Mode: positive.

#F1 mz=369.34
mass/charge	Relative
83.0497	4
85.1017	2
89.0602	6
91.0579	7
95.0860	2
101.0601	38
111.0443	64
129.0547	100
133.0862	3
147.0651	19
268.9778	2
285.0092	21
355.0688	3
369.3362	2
Low-mass fragments fit 111.0443 C6H7O2+, 101.0601 C5H9O2+, 89.0602 C4H9O2+. It comes off at 2826 s.

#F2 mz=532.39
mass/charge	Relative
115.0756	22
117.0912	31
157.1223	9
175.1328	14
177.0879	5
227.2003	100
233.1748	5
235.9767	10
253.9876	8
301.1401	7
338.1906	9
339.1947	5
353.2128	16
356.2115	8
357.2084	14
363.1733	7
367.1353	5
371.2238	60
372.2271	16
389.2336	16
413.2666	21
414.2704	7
Low-mass fragments fit 117.0912 C6H13O2+, 115.0756 C6H11O2+. It comes off at 2827 s.

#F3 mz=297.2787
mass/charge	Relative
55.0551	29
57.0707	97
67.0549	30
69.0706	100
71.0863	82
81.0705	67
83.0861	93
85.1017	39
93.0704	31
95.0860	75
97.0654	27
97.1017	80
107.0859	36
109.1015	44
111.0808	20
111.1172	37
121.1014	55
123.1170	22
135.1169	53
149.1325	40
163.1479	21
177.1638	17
Low-mass fragments fit 123.1170 C9H15+, 111.1172 C8H15+, 111.0808 C7H11O+, 109.1015 C8H13+, 97.1017 C7H13+, 97.0654 C6H9O+, 95.0860 C7H11+, 93.0704 C7H9+, 85.1017 C6H13+, 83.0861 C6H11+, 81.0705 C6H9+, 71.0863 C5H11+, 69.0706 C5H9+, 67.0549 C5H7+. It comes off at 2827 s.

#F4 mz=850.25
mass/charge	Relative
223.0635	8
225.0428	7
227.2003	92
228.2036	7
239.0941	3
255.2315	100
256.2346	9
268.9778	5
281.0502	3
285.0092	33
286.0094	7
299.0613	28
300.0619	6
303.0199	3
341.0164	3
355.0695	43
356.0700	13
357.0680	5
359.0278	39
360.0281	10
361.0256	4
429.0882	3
Likely siloxane background ion. It comes off at 2829 s.

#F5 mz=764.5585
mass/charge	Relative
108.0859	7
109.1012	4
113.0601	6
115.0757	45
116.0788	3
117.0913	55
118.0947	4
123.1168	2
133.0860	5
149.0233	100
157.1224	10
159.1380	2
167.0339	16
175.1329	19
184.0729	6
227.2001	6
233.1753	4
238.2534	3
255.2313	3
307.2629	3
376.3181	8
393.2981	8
Low-mass fragments fit 117.0913 C6H13O2+, 115.0757 C6H11O2+, 113.0601 C6H9O2+. It comes off at 2834 s.

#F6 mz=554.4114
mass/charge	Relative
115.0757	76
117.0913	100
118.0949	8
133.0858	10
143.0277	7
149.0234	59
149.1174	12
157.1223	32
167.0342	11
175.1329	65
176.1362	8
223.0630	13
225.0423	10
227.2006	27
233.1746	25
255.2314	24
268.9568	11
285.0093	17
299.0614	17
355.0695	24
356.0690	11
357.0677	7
Low-mass fragments fit 117.0913 C6H13O2+, 115.0757 C6H11O2+. It comes off at 2834 s.

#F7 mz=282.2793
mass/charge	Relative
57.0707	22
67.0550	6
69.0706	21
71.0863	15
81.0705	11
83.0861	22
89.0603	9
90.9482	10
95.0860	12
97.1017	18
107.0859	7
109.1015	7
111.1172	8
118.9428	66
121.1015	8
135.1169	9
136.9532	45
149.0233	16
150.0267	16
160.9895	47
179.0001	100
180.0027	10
Low-mass fragments fit 111.1172 C8H15+, 109.1015 C8H13+, 97.1017 C7H13+, 95.0860 C7H11+, 83.0861 C6H11+, 81.0705 C6H9+, 71.0863 C5H11+, 69.0706 C5H9+, 67.0550 C5H7+, 57.0707 C4H9+. It comes off at 2834 s.

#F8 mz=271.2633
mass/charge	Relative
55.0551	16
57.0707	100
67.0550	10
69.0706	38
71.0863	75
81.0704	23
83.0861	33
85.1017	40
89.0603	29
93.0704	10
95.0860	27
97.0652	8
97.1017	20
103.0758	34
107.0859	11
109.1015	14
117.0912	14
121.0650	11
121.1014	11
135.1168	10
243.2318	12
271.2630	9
Low-mass fragments fit 117.0912 C6H13O2+, 103.0758 C5H11O2+, 97.1017 C7H13+, 89.0603 C4H9O2+, 85.1017 C6H13+, 83.0861 C6H11+, 71.0863 C5H11+, 69.0706 C5H9+, 67.0550 C5H7+. Possible markers: 89.0603 (polyethylene glycol unit). It comes off at 2836 s.

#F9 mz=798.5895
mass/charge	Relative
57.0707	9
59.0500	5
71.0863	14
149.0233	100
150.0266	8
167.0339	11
Low-mass fragments fit 71.0863 C5H11+, 59.0500 C3H7O+. It comes off at 2837 s.

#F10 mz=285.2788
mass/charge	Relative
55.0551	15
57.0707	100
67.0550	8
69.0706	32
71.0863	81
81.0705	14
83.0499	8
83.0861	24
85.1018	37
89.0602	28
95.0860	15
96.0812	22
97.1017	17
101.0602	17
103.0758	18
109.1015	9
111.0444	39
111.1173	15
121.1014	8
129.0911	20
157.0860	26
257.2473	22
Low-mass fragments fit 111.1173 C8H15+, 103.0758 C5H11O2+, 101.0602 C5H9O2+, 97.1017 C7H13+, 89.0602 C4H9O2+, 85.1018 C6H13+, 83.0861 C6H11+, 83.0499 C5H7O+, 81.0705 C6H9+, 71.0863 C5H11+, 69.0706 C5H9+, 67.0550 C5H7+. Possible markers: 89.0602 (polyethylene glycol unit). It comes off at 2842 s.

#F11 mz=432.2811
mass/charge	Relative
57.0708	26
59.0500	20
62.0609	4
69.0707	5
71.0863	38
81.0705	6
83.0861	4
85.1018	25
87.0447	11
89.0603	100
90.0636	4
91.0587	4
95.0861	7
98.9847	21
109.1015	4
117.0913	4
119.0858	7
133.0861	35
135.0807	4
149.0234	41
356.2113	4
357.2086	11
Low-mass fragments fit 119.0858 C9H11+, 95.0861 C7H11+, 89.0603 C4H9O2+, 87.0447 C4H7O2+, 85.1018 C6H13+, 81.0705 C6H9+, 71.0863 C5H11+, 69.0707 C5H9+, 59.0500 C3H7O+. Possible markers: 89.0603 (polyethylene glycol unit). It comes off at 2842 s.

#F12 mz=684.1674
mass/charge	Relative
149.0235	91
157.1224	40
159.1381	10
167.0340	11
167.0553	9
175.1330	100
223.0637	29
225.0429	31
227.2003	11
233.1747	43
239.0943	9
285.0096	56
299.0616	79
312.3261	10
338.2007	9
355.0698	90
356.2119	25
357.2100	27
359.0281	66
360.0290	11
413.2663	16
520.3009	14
Likely siloxane background ion. A better scan would help confirm this. It comes off at 2843 s.

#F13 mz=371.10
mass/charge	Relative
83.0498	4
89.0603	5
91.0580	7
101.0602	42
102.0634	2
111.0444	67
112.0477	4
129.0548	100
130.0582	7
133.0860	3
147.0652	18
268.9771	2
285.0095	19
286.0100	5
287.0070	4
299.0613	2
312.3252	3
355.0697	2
Low-mass fragments fit 129.0548 C6H9O3+, 111.0444 C6H7O2+, 101.0602 C5H9O2+, 89.0603 C4H9O2+. It comes off at 2843 s.

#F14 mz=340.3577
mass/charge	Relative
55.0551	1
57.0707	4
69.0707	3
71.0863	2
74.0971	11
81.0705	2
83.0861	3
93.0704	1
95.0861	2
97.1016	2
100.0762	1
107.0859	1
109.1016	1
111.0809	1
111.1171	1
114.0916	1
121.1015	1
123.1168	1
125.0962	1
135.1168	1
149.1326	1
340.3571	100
Low-mass fragments fit 121.1015 C9H13+, 114.0916 C6H12NO+, 111.1171 C8H15+, 111.0809 C7H11O+, 109.1016 C8H13+, 107.0859 C8H11+, 100.0762 C5H10NO+, 97.1016 C7H13+, 95.0861 C7H11+, 83.0861 C6H11+, 81.0705 C6H9+, 74.0971 C4H12N+, 71.0863 C5H11+, 69.0707 C5H9+. It comes off at 2845 s.

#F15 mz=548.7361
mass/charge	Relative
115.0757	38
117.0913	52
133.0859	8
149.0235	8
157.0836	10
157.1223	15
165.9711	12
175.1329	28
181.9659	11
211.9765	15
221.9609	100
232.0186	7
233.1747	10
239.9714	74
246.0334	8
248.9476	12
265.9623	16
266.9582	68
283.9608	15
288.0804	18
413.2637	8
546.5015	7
Low-mass fragments fit 117.0913 C6H13O2+, 115.0757 C6H11O2+. It comes off at 2845 s.

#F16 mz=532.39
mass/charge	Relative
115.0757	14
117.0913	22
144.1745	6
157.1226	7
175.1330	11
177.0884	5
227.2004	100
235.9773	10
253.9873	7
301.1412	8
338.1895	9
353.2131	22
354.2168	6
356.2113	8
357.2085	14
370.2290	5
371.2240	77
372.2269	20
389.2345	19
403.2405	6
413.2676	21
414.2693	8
Low-mass fragments fit 117.0913 C6H13O2+, 115.0757 C6H11O2+. It comes off at 2849 s.

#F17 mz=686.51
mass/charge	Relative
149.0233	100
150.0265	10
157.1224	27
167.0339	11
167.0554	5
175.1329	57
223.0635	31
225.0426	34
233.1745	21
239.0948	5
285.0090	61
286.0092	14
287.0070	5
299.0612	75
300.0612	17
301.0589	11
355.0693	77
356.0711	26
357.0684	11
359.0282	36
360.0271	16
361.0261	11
Likely siloxane background ion. It comes off at 2849 s.

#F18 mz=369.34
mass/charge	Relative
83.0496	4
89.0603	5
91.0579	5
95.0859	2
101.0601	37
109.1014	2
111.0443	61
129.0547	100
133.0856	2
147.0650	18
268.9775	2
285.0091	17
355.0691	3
Low-mass fragments fit 111.0443 C6H7O2+, 101.0601 C5H9O2+. It comes off at 2850 s.

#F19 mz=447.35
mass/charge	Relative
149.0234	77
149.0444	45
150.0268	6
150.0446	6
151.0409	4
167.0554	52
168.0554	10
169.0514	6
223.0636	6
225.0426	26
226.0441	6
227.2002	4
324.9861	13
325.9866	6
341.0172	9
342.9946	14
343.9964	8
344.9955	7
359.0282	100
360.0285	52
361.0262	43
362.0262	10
Likely siloxane background ion. It comes off at 2852 s.

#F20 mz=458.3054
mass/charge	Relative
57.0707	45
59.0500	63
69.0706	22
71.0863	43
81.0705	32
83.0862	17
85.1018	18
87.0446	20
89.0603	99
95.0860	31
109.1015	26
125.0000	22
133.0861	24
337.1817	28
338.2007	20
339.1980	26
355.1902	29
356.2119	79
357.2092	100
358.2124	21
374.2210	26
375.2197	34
Low-mass fragments fit 109.1015 C8H13+, 95.0860 C7H11+, 89.0603 C4H9O2+, 87.0446 C4H7O2+, 85.1018 C6H13+, 83.0862 C6H11+, 81.0705 C6H9+, 71.0863 C5H11+, 69.0706 C5H9+, 59.0500 C3H7O+, 57.0707 C4H9+. Possible markers: 89.0603 (polyethylene glycol unit). It comes off at 2855 s.

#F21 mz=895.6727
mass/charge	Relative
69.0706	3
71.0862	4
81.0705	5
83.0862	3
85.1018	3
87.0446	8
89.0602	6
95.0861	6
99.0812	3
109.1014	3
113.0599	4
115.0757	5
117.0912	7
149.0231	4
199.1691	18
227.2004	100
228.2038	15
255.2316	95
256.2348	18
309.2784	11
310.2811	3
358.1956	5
Low-mass fragments fit 117.0912 C6H13O2+, 95.0861 C7H11+, 89.0602 C4H9O2+, 87.0446 C4H7O2+, 81.0705 C6H9+. It comes off at 2855 s.

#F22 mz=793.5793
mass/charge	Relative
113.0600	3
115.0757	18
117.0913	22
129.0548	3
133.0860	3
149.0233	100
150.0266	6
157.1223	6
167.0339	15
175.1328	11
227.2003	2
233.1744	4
Low-mass fragments fit 117.0913 C6H13O2+, 115.0757 C6H11O2+. It comes off at 2856 s.

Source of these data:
Sample origin: Theonella swinhoei
Acquired on: Q Exactive
Strain: yellow chemotype
Material: whole sponge
Study: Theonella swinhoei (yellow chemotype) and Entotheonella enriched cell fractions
